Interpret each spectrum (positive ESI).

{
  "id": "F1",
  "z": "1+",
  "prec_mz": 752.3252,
  "ms2": [[83.049,91,"C5H7O+"],[183.079,87,"C13H11O+"],[197.096,81,"C14H13O+"],[215.105,95,"C14H15O2+"],[223.073,144,"C15H11O2+"],[225.090,1000],[226.094,157],[227.106,71,"C15H15O2+"],[241.084,78,"C15H13O3+"],[243.099,131,"C15H15O3+"],[421.178,81,"C29H25O3+"],[439.186,103,"C29H27O4+"],[449.171,99],[467.180,180,"C30H27O5+"]]
}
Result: Likely formula C40H46O13 ([M+NH4]+, ion C40H50NO13+). RT 1312 s.
Candidates for C40H46O13 [M+NH4]+, with the chance of each: CC=C(C)C(=O)OCC1(O)C2CC2C2(C)C1CC1=C(COC(=O)CCC(=O)O)C(=O)OC13C1C(=C(C)C(=O)OC)C(=O)C(O)C4(C)C1=C(CC32)C1CC14 0.10 | not listed 0.90

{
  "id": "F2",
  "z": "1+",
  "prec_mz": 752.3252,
  "ms2": [[83.048,98,"C5H7O+"],[169.098,48],[183.078,105,"C13H11O+"],[197.093,258],[201.087,46],[213.089,66,"C14H13O2+"],[215.103,162],[223.072,138],[225.089,1000],[226.094,130],[241.083,47,"C15H13O3+"],[243.098,96],[393.179,48],[439.185,48,"C29H27O4+"]]
}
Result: Likely formula C40H46O13 ([M+NH4]+, ion C40H50NO13+). RT 1312 s.
Candidates for C40H46O13 [M+NH4]+, with the chance of each: CC=C(C)C(=O)OCC1(O)C2CC2C2(C)C1CC1=C(COC(=O)CCC(=O)O)C(=O)OC13C1C(=C(C)C(=O)OC)C(=O)C(O)C4(C)C1=C(CC32)C1CC14 0.10 | not listed 0.90

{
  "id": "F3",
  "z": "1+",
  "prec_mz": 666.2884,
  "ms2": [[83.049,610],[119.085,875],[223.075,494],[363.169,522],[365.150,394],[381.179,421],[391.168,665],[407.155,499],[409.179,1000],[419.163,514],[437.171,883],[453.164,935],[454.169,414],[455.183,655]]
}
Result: By mass alone: 119.085 C9H11+, 83.049 C5H7O+. No formula scored well. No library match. RT 1315 s.

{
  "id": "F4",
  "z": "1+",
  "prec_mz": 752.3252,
  "ms2": [[215.106,123,"C14H15O2+"],[223.074,148,"C15H11O2+"],[225.089,1000],[226.094,176],[243.102,118],[325.141,123,"C20H21O4+"],[427.104,129,"C25H17NO6+•"],[439.187,345,"C29H27O4+"],[443.166,218,"C24H27O8+"],[449.172,206],[467.182,799,"C30H27O5+"],[468.181,264],[499.209,107,"C31H31O6+"],[717.298,155]]
}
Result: Ion formula probably C40H50NO13+. A better scan would help confirm this. RT 1315 s.

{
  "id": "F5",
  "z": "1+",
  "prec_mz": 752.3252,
  "ms2": [[83.047,159],[111.088,101],[183.080,150,"C13H11O+"],[197.094,143,"C14H13O+"],[215.104,130,"C14H15O2+"],[223.075,155,"C15H11O2+"],[225.090,1000],[226.091,145],[241.083,118,"C15H13O3+"],[243.101,159,"C15H15O3+"],[427.102,193,"C22H19O9+"],[439.192,129],[449.175,96],[467.183,247,"C30H27O5+"]]
}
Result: Likely formula C40H46O13 ([M+NH4]+, ion C40H50NO13+). RT 1316 s.
Candidates for C40H46O13 [M+NH4]+, with the chance of each: CC=C(C)C(=O)OCC1(O)C2CC2C2(C)C1CC1=C(COC(=O)CCC(=O)O)C(=O)OC13C1C(=C(C)C(=O)OC)C(=O)C(O)C4(C)C1=C(CC32)C1CC14 0.10 | not listed 0.90

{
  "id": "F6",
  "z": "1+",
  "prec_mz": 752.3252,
  "ms2": [[83.048,159,"C5H7O+"],[111.092,91],[183.080,127,"C13H11O+"],[197.093,331],[213.080,94],[215.107,128,"C14H15O2+"],[223.070,147],[225.088,1000],[226.094,201],[239.072,72],[243.096,188],[427.096,94],[441.078,86,"C22H17O10+"],[467.171,79]]
}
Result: Likely formula C40H46O13 ([M+NH4]+, ion C40H50NO13+). RT 1316 s.

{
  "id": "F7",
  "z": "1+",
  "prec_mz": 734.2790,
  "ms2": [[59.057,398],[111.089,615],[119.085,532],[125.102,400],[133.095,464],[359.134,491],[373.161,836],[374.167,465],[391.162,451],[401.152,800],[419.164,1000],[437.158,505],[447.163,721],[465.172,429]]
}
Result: By mass alone: 133.095 C5H13N2O2+, 119.085 C9H11+. No formula scored well. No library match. RT 1318 s.

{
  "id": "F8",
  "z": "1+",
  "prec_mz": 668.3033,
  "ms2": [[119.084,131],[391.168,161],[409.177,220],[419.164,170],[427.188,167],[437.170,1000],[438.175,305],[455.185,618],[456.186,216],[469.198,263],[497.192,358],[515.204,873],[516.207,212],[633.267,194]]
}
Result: Ion formula probably C36H46NO11+. A better scan would help confirm this. RT 1319 s.

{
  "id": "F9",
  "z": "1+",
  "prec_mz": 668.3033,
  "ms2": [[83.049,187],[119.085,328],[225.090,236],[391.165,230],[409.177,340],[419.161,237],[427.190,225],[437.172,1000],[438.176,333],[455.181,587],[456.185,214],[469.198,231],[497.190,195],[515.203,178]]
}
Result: Ion formula probably C36H46NO11+. A better scan would help confirm this. RT 1319 s.

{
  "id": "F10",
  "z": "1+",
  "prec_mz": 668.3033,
  "ms2": [[83.050,606,"C5H7O+"],[119.085,1000,"C9H11+"],[183.079,353,"C13H11O+"],[197.093,404],[225.089,586],[365.156,274,"C19H25O7+"],[381.182,316,"C27H25O2+"],[391.166,299],[409.177,563],[410.177,280],[419.162,407],[437.170,926],[455.182,669],[456.180,251]]
}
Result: Likely formula C36H42O11 ([M+NH4]+, ion C36H46NO11+). A better scan would help confirm this. RT 1320 s.

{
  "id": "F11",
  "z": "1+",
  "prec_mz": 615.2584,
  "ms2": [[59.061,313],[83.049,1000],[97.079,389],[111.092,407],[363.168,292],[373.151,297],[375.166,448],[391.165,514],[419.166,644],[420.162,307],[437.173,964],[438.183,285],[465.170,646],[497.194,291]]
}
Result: By mass alone: 111.092 C6H11N2+, 59.061 C2H7N2+. No formula scored well. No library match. RT 1320 s.

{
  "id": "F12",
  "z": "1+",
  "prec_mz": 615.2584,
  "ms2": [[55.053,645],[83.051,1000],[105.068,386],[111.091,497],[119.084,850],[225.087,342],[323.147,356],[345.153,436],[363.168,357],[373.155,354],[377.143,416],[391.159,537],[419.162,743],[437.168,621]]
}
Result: By mass alone: 55.053 C4H7+. No formula scored well. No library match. RT 1320 s.

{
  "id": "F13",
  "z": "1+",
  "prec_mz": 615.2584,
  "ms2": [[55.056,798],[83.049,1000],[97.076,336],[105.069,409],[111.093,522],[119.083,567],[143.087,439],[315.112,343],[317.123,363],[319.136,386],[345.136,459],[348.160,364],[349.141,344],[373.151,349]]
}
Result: By mass alone: 105.069 C8H9+, 97.076 C5H9N2+, 83.049 C5H7O+. No formula scored well. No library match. RT 1321 s.

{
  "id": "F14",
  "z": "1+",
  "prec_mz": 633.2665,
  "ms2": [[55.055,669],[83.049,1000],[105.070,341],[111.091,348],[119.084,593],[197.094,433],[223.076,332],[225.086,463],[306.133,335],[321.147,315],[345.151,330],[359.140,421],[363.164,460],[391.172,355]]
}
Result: By mass alone: 111.091 C6H11N2+, 105.070 C8H9+. No formula scored well. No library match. RT 1322 s.

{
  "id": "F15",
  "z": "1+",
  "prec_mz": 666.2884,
  "ms2": [[183.081,300,"C13H11O+"],[225.090,884],[243.099,735,"C15H15O3+"],[275.123,480],[409.173,261,"C20H27NO8+•"],[437.173,1000],[455.182,778,"C29H27O5+"],[467.181,572],[469.198,264,"C30H29O5+"],[485.192,282,"C30H29O6+"],[497.192,378],[515.205,979,"C31H31O7+"],[531.197,373,"C31H31O8+"],[601.237,328,"C35H37O9+ loss of CH7NO2"]]
}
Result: Ion formula probably C36H44NO11+. RT 1322 s.

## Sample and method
Organism: Sarcandra hainanensis
Instrument: 6520B Q-TOF LC/MS
Preparation in this study: Plant extract analysed by UPLC-MS/MS on an Agilent 6520B Q-TOF in positive mode, with separate acquisitions for precursor ranges 200-400, 400-600 and 600-1000.
Run details: material: plant extract
Project: UPLC-MS/MS data of Sarcandra hainanensis extract
Accession: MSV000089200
